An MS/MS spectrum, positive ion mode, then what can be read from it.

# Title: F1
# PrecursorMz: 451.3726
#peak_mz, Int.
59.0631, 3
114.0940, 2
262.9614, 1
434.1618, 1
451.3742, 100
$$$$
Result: Best ion formula, uncertain: C26H52NaO4+. Another ion of the same compound would help confirm this. RT 4.7 min.

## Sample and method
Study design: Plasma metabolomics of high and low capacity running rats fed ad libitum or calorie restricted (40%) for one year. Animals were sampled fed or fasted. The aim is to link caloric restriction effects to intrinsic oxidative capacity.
Method: reversed phase LC-QTOF
Run type: pooled QC
Dataset: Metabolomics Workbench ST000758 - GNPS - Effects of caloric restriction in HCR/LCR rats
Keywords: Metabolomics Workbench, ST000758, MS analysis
